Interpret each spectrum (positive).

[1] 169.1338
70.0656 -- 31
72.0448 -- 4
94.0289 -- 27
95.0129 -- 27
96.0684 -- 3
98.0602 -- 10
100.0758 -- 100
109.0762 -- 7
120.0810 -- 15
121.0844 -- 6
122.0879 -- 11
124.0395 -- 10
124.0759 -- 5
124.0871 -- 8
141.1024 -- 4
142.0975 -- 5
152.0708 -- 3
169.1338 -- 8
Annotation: Ion C9H17N2O+, likely [M+H]+ of C9H16N2O; structure open. Retention 0.6 min.

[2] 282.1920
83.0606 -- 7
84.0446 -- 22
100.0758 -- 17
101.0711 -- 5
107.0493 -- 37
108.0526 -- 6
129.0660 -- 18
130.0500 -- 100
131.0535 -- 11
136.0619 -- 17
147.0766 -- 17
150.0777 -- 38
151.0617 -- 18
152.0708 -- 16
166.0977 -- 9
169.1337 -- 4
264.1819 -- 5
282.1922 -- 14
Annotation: By mass alone: 129.0660 C5H9N2O2+, 83.0606 C4H7N2+. No formula scored well. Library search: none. Retention 0.6 min.

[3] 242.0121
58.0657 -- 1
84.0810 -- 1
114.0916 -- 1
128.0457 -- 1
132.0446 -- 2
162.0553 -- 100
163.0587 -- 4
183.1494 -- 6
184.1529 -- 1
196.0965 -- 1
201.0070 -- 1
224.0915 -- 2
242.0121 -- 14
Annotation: Losses from the precursor: SO3 to 162.0553. Ion formula probably C9H8NO5S+. A better scan would help confirm this. Retention 0.7 min.

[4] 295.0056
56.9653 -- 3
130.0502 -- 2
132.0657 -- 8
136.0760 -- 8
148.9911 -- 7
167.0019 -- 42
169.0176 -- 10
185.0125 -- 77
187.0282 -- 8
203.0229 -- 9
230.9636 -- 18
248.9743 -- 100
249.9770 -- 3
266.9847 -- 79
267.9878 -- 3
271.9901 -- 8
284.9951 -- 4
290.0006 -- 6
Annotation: Tentative formulas, best first: C10H10Cl2FN2O3+ 0.14. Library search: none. Retention 0.7 min.

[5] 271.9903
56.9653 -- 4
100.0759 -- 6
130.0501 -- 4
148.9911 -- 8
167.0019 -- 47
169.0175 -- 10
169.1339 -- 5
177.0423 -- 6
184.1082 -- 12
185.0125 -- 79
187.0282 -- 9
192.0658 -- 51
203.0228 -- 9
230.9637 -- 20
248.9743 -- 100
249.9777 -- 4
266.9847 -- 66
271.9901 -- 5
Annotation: Likely metal adduct ion. Retention 0.7 min.

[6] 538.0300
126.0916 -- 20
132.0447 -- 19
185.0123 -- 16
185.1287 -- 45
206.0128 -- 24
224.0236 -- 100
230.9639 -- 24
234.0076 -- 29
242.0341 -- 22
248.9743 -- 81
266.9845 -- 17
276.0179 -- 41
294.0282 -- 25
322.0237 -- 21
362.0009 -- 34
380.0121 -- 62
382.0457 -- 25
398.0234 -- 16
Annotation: By mass alone: 126.0916 C7H12NO+. No formula scored well. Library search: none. Retention 0.7 min.

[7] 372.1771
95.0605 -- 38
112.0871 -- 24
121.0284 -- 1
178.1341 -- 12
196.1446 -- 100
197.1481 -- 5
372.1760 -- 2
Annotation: Losses from the precursor: C6H8O6 to 196.1446. By mass alone: 95.0605 C5H7N2+. Tentative formulas, best first: C16H26N3O7+ 0.56; C17H30N3O2S2+ 0.23. If right, neutral C16H25N3O7, [M+H]+. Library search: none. Retention 0.8 min.

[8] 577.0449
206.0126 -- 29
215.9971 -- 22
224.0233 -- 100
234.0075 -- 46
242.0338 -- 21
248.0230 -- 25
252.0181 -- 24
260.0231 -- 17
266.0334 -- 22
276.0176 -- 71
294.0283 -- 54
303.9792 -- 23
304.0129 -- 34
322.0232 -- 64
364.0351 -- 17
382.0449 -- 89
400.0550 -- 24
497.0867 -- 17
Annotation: Losses from the precursor: SO3 to 497.0867. No formula scored well. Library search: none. Retention 0.8 min.

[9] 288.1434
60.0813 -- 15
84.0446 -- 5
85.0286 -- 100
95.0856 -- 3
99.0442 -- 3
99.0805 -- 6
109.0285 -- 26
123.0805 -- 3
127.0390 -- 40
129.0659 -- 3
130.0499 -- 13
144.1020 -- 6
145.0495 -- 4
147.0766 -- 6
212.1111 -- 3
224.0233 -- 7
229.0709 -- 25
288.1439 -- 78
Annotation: Losses from the precursor: C3H9N to 229.0709. Fragments: 127.0390 C6H7O3+, 85.0286 C4H5O2+. Ion C13H22NO6+, likely [M+H]+ of C13H21NO6; structure open. Retention 0.8 min.

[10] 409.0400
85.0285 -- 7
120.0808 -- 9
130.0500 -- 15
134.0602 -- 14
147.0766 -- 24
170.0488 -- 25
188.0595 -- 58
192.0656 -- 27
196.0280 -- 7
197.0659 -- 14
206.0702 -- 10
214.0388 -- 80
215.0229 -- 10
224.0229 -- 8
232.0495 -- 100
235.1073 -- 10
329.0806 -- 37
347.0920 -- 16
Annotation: By mass alone: 147.0766 C5H11N2O3+, 130.0500 C5H8NO3+, 120.0808 C8H10N+. Tentative formulas, best first: C11H14N4O11P+ 0.23. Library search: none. Retention 0.9 min.

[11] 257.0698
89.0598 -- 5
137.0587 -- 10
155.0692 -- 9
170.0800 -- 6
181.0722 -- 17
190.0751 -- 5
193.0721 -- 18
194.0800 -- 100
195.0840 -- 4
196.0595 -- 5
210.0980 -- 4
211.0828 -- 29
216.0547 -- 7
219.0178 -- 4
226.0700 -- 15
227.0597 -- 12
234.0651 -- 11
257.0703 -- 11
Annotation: Losses from the precursor: CH2O to 227.0597. [M+H]+ of C9H12N4O3S, probably 1,3-dimethyl-7-(methylsulfinylmethyl)purine-2,6-dione, Cn1c(=O)c2c(ncn2C[S+](C)[O-])n(C)c1=O. Retention 1.1 min.
Ranked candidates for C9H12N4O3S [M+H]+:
1,3-dimethyl-7-(methylsulfinylmethyl)purine-2,6-dione, Cn1c(=O)c2c(ncn2C[S+](C)[O-])n(C)c1=O (0.70)
other (0.30)

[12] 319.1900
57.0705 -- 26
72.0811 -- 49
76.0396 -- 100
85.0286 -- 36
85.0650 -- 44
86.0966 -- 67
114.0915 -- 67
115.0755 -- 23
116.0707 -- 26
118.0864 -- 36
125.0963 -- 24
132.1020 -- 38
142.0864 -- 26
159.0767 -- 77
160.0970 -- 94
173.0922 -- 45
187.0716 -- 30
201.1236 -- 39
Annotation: Possibly a dimer of the ion at 160.0970. By mass alone: 86.0966 C5H12N+, 76.0396 C2H6NO2+, 72.0811 C4H10N+. No formula scored well. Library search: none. Retention 1.1 min.

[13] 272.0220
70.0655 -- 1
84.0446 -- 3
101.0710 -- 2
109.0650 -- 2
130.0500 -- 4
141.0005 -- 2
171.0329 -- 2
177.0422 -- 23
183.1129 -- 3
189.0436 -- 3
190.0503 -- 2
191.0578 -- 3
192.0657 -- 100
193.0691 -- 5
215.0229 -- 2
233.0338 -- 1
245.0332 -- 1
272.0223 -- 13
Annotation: Losses from the precursor: SO3 to 192.0657. Ion formula probably C10H10NO6S+. Retention 1.1 min.

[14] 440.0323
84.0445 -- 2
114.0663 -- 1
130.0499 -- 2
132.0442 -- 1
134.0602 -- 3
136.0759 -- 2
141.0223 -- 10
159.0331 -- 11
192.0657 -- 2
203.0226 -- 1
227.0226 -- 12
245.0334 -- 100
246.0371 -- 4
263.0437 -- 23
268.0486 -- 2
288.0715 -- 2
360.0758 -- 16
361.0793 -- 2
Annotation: Losses from the precursor: SO3 to 360.0758. No formula scored well. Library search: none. Retention 1.2 min.

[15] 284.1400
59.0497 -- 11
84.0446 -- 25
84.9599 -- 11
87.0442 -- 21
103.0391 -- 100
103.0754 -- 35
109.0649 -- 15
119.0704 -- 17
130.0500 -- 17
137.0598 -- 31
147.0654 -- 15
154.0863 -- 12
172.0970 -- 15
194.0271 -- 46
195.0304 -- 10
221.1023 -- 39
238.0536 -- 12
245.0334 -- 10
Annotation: By mass alone: 87.0442 C4H7O2+, 84.0446 C4H6NO+, 59.0497 C3H7O+. No formula scored well. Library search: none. Retention 1.2 min.

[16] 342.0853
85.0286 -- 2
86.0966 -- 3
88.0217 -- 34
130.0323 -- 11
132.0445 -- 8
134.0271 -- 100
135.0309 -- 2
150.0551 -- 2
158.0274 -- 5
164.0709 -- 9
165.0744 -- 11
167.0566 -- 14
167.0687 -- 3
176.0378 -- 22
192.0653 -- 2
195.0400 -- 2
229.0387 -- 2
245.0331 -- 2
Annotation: Tentative formulas, best first: C11H20NO9S+ 0.26. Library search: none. Retention 1.2 min.

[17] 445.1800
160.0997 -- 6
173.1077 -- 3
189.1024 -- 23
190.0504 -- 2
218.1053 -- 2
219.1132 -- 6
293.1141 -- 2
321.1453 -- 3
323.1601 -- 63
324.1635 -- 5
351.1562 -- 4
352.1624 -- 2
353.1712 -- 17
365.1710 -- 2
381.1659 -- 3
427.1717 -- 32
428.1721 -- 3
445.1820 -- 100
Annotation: Tentative formulas, best first: C19H29N2O10+ 0.41. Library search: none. Retention 1.2 min.

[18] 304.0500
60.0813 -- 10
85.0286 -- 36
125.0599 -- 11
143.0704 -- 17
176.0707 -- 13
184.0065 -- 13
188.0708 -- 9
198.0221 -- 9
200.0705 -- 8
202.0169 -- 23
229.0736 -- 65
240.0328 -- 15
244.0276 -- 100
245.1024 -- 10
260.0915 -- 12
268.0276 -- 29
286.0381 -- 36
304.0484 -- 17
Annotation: Fragments: 286.0381 C11H12NO6S+, 268.0276 C11H10NO5S+, 244.0276 C9H10NO5S+, 85.0286 C4H5O2+. Ion C11H14NO7S+, likely [M+H]+ of C11H13NO7S; structure open. Retention 1.3 min.

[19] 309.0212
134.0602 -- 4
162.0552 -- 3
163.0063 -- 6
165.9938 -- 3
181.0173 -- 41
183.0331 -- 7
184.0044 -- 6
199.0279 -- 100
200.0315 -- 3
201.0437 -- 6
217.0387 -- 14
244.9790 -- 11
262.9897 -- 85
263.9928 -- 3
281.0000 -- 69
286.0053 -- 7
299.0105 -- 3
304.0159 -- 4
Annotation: Probably not a sample metabolite as such: calcium adduct ion, CaC11H13N2O4S+. Retention 1.4 min.

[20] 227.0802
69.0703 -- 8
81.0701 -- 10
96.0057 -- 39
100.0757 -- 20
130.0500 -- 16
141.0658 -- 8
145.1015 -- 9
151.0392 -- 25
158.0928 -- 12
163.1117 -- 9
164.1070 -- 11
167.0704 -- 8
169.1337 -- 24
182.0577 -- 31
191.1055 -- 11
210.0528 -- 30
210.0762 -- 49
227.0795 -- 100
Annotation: Losses from the precursor: NH3 to 210.0528, CH3NO to 182.0577. [M+Na]+ of C11H12N2O2; a weak lead is Tryptophan, NC(Cc1c[nH]c2ccccc12)C(=O)O or something close to it. A better scan would help confirm this. Retention 1.5 min.
Ranked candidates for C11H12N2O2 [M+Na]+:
Tryptophan, NC(Cc1c[nH]c2ccccc12)C(=O)O (0.32)
other (0.68)

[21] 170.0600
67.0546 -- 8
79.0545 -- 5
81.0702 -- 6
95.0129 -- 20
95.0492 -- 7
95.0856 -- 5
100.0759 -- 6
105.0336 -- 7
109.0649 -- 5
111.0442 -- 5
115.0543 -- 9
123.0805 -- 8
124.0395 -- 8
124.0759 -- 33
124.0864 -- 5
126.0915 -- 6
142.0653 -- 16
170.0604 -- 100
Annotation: Losses from the precursor: CO to 142.0653. Ion formula probably C11H8NO+. Retention 1.5 min.

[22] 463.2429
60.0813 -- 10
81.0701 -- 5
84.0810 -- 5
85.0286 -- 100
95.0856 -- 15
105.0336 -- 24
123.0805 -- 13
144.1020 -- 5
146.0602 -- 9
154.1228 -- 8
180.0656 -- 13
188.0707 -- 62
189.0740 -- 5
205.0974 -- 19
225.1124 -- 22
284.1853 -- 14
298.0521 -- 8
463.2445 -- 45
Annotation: By mass alone: 95.0856 C7H11+, 85.0286 C4H5O2+, 60.0813 C3H10N+. Tentative formulas, best first: C24H35N2O7+ 0.13. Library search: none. Retention 1.5 min.

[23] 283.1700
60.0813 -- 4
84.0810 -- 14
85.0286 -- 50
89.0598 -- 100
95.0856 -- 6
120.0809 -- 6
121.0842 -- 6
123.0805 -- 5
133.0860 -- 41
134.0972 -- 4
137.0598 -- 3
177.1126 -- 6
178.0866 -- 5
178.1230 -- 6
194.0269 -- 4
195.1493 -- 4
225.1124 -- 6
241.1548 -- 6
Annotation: By mass alone: 89.0598 C4H9O2+, 85.0286 C4H5O2+, 84.0810 C5H10N+. No formula scored well. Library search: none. Retention 1.5 min.

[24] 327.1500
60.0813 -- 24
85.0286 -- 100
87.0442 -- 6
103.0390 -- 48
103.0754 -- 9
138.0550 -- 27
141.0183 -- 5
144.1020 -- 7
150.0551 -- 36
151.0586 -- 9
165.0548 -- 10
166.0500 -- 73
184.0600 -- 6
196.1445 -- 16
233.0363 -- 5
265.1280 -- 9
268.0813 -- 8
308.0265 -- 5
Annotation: By mass alone: 103.0390 C4H7O3+, 85.0286 C4H5O2+, 60.0813 C3H10N+. No formula scored well. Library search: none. Retention 1.5 min.

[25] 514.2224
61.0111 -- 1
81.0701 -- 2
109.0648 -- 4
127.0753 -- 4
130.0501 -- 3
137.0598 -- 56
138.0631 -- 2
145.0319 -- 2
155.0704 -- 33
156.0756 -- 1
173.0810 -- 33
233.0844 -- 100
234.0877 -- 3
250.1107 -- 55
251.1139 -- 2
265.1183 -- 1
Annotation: Tentative formulas, best first: C23H36N3O8S+ 0.10. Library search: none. Retention 1.6 min.

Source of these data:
Source: Homo sapiens
Mass spectrometer: Q Exactive
Study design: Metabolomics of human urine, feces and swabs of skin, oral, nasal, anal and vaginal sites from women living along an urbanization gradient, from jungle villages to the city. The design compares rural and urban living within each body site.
Clinical group: healthy
Material: urine
Method: C18 positive ESI, Q Exactive
Extract: methanol
Title: Amerindians UrbanizationGradient
